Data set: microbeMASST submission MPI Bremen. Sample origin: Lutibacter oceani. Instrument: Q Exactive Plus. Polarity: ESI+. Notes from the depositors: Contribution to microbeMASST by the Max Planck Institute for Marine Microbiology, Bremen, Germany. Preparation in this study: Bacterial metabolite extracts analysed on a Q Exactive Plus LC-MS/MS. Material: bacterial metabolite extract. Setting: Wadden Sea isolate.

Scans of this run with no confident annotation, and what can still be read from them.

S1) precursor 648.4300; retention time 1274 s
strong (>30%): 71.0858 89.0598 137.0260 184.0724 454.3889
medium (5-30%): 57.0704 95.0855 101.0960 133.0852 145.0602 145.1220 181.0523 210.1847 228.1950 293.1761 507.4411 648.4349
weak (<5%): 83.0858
Small ions: 145.1220 C8H17O2+, 145.0602 C5H9N2O3+, 101.0960 C6H13O+, 95.0855 C7H11+, 89.0598 C4H9O2+, 71.0858 C5H11+, 57.0704 C4H9+. Commonly read as 89.0598 (polyethylene glycol unit), though other structures fit.

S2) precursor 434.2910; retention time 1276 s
strong (>30%): 120.0110 [C3H6NO2S+] 122.0267 [C3H8NO2S+] 179.0363 196.0630 [C6H14NO4S+] 326.2675 [C19H36NO3+]
medium (5-30%): 132.0472 [C5H10NOS+] 133.0318 [C5H9O2S+] 150.0575 [C5H12NO2S+] 160.0421 [C6H10NO2S+] 161.0265 [C6H9O3S+] 178.0517 256.2630 [C16H34NO+] 313.2713 358.2384
weak (<5%): 57.0704 [C4H9+] 81.0701 [C6H9+] 89.0054 [C3H5OS+] 95.0853 [C7H11+]
Ion formula C22H44NO5S+; adduct and structure open.

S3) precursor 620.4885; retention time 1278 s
strong (>30%): 334.2395 [C17H36NO3S+] 352.2498 [C17H38NO4S+]
medium (5-30%): 95.0855 [C7H11+] 124.0058 [C2H6NO3S+] 184.0727 584.4681 [C34H66NO4S+ (2 H2O lost)] 602.4786 [C34H68NO5S+ (H2O lost)]
weak (<5%): 57.0704 81.0701 [C6H9+] 83.0857 109.1010 [C8H13+] 250.2515 252.2682 [C17H34N+] 333.2263
Tentatively Sulfobacin A, CC(C)CCCCCCCCCCCC(O)CC(=O)NC(CS(=O)(=O)O)C(O)CCCCCCCCCCCC(C)C or a related isomer (C34H69NO6S, [M+H]+).
Chance of each structure for C34H69NO6S [M+H]+: 0.55 Sulfobacin A, CC(C)CCCCCCCCCCCC(O)CC(=O)NC(CS(=O)(=O)O)C(O)CCCCCCCCCCCC(C)C; 0.09 CCCCCCCCCCCCCCCC(O)C(=O)NC(CS(=O)(=O)O)C(O)CCCCCCCCCCCCCC; 0.36 none of these

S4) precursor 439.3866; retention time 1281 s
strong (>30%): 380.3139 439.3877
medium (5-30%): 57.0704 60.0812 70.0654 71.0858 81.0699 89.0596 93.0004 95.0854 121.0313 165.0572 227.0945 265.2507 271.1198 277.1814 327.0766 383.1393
Mass differences fit C3H9N to 380.3139. Small ions: 95.0854 C7H11+, 89.0596 C4H9O2+, 81.0699 C6H9+, 71.0858 C5H11+, 70.0654 C4H8N+, 60.0812 C3H10N+, 57.0704 C4H9+. Ranked ion formulas (unconfirmed): C26H51N2O3+ (63% of fragment height).

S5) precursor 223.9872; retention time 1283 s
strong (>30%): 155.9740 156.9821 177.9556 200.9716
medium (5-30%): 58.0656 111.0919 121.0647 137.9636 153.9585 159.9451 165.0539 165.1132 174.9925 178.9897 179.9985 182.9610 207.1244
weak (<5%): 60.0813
Likely inorganic or metal-containing ion.

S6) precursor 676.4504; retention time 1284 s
strong (>30%): 58.0657 [C3H8N+] 81.0701 [C6H9+] 95.0856 [C7H11+] 521.4178 [C32H57O5+] 535.4695 [C34H63O4+]
medium (5-30%): 67.0546 [C5H7+] 69.0702 [C5H9+] 83.0857 [C6H11+] 85.0649 [C5H9O+] 97.1012 [C7H13+] 109.1011 [C8H13+] 111.1166 [C8H15+] 121.1008 [C9H13+] 123.1164 [C9H15+] 135.1160 [C10H15+] 147.1162 [C11H15+] 165.1266 [C11H17O+] 265.2516 [C18H33O+]
Ion formula probably C37H67KNO7+. Another ion of the same compound would help confirm this.

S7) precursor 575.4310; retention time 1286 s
strong (>30%): 57.0704 [C4H9+] 67.0547 [C5H7+] 69.0703 [C5H9+] 71.0859 [C5H11+] 81.0701 [C6H9+] 83.0857 [C6H11+] 95.0855 [C7H11+] 97.1012 [C7H13+] 109.1010 [C8H13+] 111.1166 [C8H15+] 123.1165 [C9H15+]
medium (5-30%): 55.0548 [C4H7+] 85.1013 [C6H13+] 121.1010 [C9H13+] 125.1322 [C9H17+] 135.1164 [C10H15+] 137.1319 [C10H17+] 165.1635 [C12H21+]
Ion formula probably C32H63O6S+. Another ion of the same compound would help confirm this.

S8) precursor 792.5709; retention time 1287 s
strong (>30%): 104.0705 [C4H10NO2+] 591.5317 [C38H71O4+]
medium (5-30%): 56.0500 [C3H6N+] 57.0704 [C4H9+] 67.0547 [C5H7+] 69.0703 [C5H9+] 71.0858 [C5H11+] 81.0701 [C6H9+] 83.0857 [C6H11+] 85.1013 [C6H13+] 95.0855 [C7H11+] 97.1011 [C7H13+] 109.1010 [C8H13+] 123.1165 [C9H15+] 239.2358 [C16H31O+] 616.5228
weak (<5%): 121.1011 [C9H13+] 135.1164 [C10H15+]
Ion formula probably C42H83NO10P+.
